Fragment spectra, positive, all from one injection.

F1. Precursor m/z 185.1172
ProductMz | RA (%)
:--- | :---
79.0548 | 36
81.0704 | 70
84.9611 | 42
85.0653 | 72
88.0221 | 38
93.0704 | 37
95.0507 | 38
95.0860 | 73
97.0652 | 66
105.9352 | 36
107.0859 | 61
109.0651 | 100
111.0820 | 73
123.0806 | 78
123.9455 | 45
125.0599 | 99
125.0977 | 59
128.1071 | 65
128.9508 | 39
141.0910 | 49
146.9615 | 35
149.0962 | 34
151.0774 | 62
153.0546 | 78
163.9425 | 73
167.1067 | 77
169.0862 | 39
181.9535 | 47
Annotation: Composition C10H17O3+; not identified further. It comes off at 1.2 min.

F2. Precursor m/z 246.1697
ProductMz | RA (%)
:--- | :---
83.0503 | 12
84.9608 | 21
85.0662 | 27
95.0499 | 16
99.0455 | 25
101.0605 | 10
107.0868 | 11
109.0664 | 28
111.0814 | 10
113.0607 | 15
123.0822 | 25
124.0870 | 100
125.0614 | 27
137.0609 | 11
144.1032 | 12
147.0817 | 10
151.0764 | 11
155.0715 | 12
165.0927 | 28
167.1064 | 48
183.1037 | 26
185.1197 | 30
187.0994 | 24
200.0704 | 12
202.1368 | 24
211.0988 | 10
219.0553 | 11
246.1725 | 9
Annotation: Tentative composition C12H24NO4+. It comes off at 1.3 min.

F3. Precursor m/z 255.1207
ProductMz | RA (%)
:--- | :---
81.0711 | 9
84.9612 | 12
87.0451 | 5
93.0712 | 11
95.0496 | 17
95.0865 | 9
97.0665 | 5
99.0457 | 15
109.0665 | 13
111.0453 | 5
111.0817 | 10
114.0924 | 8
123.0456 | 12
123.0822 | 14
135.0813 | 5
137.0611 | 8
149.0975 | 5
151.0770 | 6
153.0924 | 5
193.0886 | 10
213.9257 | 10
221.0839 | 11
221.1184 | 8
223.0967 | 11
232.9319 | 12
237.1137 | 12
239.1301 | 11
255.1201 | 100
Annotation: Tentative composition C11H20NaO5+. The call may need more than this one scan. It comes off at 1.3 min.

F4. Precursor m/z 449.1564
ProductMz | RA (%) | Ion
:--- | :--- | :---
84.0449 | 14 | C4H6NO+
123.0442 | 12 | C7H7O2+
130.0499 | 67 | C5H8NO3+
131.0545 | 5 | 
139.0409 | 6 | 
147.0764 | 100 | C5H11N2O3+
148.0821 | 5 | 
151.0389 | 38 | C8H7O3+
181.0522 | 5 | 
303.0859 | 57 | C16H15O6+
304.0896 | 12 | 
Annotation: Likely formula C21H24N2O9 ([M+H]+, ion C21H25N2O9+). (p = 0.88). It comes off at 1.3 min.
Ranked candidates for C21H24N2O9 [M+H]+: NC(=O)CCC(NCc1c(O)cc(O)c2c1OC(c1ccc(O)c(O)c1)C(O)C2)C(=O)O (in silico) 0.15; something else 0.85

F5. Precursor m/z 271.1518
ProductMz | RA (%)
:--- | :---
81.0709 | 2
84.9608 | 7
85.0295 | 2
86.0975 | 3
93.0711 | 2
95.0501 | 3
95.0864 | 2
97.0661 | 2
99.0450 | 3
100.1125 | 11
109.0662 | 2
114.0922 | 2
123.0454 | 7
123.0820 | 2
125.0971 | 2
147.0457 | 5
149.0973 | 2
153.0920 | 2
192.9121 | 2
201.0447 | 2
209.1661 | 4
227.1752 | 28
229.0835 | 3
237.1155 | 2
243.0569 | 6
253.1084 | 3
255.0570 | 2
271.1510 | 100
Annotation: Fragments with one fitting formula: 100.1125 C6H14N+, 95.0864 C7H11+. No formula scored well. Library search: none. It comes off at 1.3 min.

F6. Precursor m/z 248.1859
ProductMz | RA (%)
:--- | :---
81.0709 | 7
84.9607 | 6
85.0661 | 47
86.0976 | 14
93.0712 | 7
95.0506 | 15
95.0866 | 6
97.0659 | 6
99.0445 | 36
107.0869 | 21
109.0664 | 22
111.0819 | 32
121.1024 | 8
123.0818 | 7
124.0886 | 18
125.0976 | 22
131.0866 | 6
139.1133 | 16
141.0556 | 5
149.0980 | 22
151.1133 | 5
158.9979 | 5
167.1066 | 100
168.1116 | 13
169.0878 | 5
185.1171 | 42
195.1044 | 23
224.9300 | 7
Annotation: Likely formula C12H22O4 ([M+NH4]+, ion C12H26NO4+). It comes off at 1.4 min.

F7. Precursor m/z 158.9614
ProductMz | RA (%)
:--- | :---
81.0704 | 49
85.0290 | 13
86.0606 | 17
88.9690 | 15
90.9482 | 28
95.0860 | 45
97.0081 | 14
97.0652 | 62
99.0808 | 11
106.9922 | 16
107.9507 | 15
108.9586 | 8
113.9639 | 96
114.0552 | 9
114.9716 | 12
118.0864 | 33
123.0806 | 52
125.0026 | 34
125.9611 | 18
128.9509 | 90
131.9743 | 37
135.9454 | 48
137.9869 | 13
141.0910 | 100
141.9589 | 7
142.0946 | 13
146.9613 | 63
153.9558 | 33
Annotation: Likely inorganic or metal-containing ion. (p = 0.80). It comes off at 1.4 min.

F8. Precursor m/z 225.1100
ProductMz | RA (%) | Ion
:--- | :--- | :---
81.0705 | 3 | C6H9+
93.0704 | 2 | C7H9+
95.0497 | 6 | C6H7O+
95.0859 | 3 | C7H11+
99.0445 | 4 | C5H7O2+
100.1124 | 18 | 
105.0702 | 3 | C8H9+
107.0859 | 4 | C8H11+
109.0651 | 6 | C7H9O+
111.0821 | 3 | 
119.0857 | 4 | C9H11+
121.0651 | 2 | C8H9O+
121.1028 | 3 | 
123.0806 | 5 | 
139.0773 | 2 | 
141.0907 | 3 | C8H13O2+ (loss of C2H5NaO2)
147.1169 | 3 | 
149.0961 | 7 | C10H13O+ (loss of H5NaO3)
151.0773 | 3 | 
155.0703 | 4 | C8H11O3+ (loss of C2H7NaO)
167.1089 | 3 | 
181.0496 | 4 | 
189.1272 | 2 | 
207.0995 | 7 | C10H16NaO3+ (loss of H2O)
207.1378 | 6 | 
209.0801 | 2 | 
209.1654 | 6 | 
225.1096 | 100 | precursor
Annotation: Tentative composition C10H18NaO4+. (p = 0.74). It comes off at 1.4 min.

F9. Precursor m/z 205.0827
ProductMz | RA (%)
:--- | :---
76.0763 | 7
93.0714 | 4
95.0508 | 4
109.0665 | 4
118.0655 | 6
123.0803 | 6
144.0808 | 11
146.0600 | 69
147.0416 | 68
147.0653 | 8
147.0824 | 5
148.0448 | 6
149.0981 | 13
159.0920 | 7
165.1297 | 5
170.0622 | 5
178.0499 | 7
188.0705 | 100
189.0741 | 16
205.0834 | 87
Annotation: Tentative composition C10H14NaO3+. Some main peaks are unassigned, so the spectrum may be mixed. It comes off at 1.4 min.

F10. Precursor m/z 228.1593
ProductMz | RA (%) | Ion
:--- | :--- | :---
85.0653 | 5 | C5H9O+
86.0969 | 57 | C5H12N+
95.0859 | 4 | C7H11+
100.1124 | 21 | C6H14N+
109.0652 | 5 | C7H9O+
116.0708 | 100 | C5H10NO2+
117.0743 | 4 | 
123.0806 | 42 | 
151.0756 | 4 | C9H11O2+ (loss of C3H11NO)
165.0910 | 31 | C10H13O2+ (loss of C2H9NO)
166.0946 | 5 | 
167.1069 | 6 | C10H15O2+ (loss of C2H7NO)
209.1651 | 5 | 
Annotation: Likely formula C12H21NO3 ([M+H]+, ion C12H22NO3+). (p = 0.74). It comes off at 1.4 min.

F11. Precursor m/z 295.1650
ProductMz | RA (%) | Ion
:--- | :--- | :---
86.0970 | 100 | C5H12N+
87.1011 | 5 | 
120.0824 | 5 | 
136.0757 | 28 | C8H10NO+
165.0569 | 8 | 
166.0887 | 5 | 
182.0812 | 16 | C9H12NO3+
295.1671 | 7 | precursor
Annotation: Tentatively H-Leu-Tyr-OH, CC(C)CC(N)C(=O)NC(Cc1ccc(O)cc1)C(=O)O or a related isomer (C15H22N2O4, [M+H]+). Class: Carboxylic acids and derivatives. (p = 0.63). It comes off at 1.4 min.
Ranked candidates for C15H22N2O4 [M+H]+: H-Leu-Tyr-OH, CC(C)CC(N)C(=O)NC(Cc1ccc(O)cc1)C(=O)O 0.63; Ile-Tyr, CCC(C)C(N)C(=O)NC(Cc1ccc(O)cc1)C(=O)O 0.11; something else 0.26

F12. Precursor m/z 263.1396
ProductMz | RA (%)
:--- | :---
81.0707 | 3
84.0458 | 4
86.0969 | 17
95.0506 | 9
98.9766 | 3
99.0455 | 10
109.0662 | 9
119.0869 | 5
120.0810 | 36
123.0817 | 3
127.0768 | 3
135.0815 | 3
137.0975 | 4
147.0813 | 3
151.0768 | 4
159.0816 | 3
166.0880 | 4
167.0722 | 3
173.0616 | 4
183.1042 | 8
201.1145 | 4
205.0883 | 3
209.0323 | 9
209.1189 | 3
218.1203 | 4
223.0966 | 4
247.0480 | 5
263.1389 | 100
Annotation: Tentative composition C14H19N2O3+. This scan alone may not settle the call. It comes off at 1.4 min.

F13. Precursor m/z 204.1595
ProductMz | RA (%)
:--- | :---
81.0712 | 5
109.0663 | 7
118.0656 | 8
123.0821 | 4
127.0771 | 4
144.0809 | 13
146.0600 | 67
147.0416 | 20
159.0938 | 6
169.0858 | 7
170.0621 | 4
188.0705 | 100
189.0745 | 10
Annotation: Tentative composition C10H22NO3+. The call may need more than this one scan. Some main peaks are unassigned, so the spectrum may be mixed. It comes off at 1.5 min.

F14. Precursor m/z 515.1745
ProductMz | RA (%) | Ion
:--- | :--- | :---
102.0556 | 2 | 
110.0724 | 2 | 
130.0510 | 2 | 
131.8393 | 1 | 
169.1959 | 2 | C12H25+
220.0733 | 3 | C12H12O4+•
225.1135 | 2 | 
233.1020 | 2 | C10H17O6+
265.0894 | 2 | C8H18NaO8+
317.0844 | 14 | C11H18NaO9+
383.1341 | 3 | C18H23O9+
515.1740 | 100 | precursor
Annotation: Tentative composition C21H32NaO13+. (p = 0.67). It comes off at 1.5 min.

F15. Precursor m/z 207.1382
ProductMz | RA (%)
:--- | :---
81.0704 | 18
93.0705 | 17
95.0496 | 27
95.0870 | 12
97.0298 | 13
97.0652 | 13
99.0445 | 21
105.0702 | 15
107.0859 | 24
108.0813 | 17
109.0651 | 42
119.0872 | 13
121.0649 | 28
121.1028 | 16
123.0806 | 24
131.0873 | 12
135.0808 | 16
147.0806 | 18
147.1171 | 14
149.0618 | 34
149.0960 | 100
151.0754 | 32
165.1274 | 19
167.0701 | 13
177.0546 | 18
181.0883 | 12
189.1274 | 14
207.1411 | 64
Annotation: Losses from the precursor: H2O to 189.1274, C2H2O to 165.1274, C4H8 to 151.0754, C2H4O2 to 147.1171. Fragments with one fitting formula: 147.1171 C11H15+, 121.0649 C8H9O+, 109.0651 C7H9O+, 107.0859 C8H11+, 105.0702 C8H9+, 99.0445 C5H7O2+, 97.0652 C6H9O+, 95.0496 C6H7O+, 93.0705 C7H9+, 81.0704 C6H9+. No formula scored well. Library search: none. It comes off at 1.5 min.

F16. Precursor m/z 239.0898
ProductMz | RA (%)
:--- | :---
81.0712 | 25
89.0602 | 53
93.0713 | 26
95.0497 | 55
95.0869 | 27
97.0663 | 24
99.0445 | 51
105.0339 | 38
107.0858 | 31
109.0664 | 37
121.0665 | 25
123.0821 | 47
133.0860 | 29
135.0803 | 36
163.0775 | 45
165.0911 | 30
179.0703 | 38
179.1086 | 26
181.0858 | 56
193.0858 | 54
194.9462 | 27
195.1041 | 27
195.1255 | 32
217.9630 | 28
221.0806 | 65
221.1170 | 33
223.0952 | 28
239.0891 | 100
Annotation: Tentative composition C10H16NaO5+. Another ion of the same compound would help confirm this. It comes off at 1.5 min.

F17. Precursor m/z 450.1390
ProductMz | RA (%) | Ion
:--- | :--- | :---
123.0456 | 35 | 
130.0506 | 4 | C5H8NO3+
139.0388 | 15 | C7H7O3+
151.0389 | 59 | C8H7O3+
152.0439 | 6 | 
163.0415 | 8 | 
165.0568 | 8 | 
181.0515 | 8 | 
193.0519 | 8 | 
303.0541 | 5 | 
303.0860 | 100 | C16H15O6+
304.0892 | 25 | 
Annotation: Tentative composition C21H24NO10+. (p = 0.52). It comes off at 1.5 min.

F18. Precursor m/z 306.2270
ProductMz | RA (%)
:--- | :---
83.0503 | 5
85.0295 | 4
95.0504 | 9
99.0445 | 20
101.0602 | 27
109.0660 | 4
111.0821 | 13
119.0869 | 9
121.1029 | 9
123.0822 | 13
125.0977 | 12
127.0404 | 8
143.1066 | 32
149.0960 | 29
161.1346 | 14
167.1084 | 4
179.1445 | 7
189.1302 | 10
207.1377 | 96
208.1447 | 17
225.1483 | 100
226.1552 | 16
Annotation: Tentative formulas, best first: C15H32NO5+, score 0.62. Under C15H32NO5+: main product ions: 225.1483 C13H21O3+, 207.1377 C13H19O2+, 149.0960 C10H13O+, 143.1066 C8H15O2+, 101.0602 C5H9O2+, 99.0445 C5H7O2+. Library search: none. It comes off at 1.5 min.

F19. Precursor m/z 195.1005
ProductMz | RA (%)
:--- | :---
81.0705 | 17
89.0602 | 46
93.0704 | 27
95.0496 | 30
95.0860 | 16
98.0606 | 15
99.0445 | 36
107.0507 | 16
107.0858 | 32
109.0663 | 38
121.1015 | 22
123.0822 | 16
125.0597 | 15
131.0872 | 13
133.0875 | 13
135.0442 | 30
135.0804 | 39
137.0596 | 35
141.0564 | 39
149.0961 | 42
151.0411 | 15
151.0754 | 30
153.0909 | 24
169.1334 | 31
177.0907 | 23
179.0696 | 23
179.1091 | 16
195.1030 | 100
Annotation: Losses from the precursor: H2O to 177.0907, C2H2O to 153.0909, CH2O2 to 149.0961. Fragments with one fitting formula: 125.0597 C7H9O2+, 121.1015 C9H13+, 107.0858 C8H11+, 99.0445 C5H7O2+, 95.0860 C7H11+, 95.0496 C6H7O+, 93.0704 C7H9+, 89.0602 C4H9O2+, 81.0705 C6H9+. No formula scored well. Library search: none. It comes off at 1.5 min.

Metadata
Species: Homo sapiens
Acquired on: Q Exactive
Preparation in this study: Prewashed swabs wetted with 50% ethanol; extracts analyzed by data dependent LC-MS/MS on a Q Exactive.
Extract: 50% ethanol swab
Material: skin and surface swab
Study: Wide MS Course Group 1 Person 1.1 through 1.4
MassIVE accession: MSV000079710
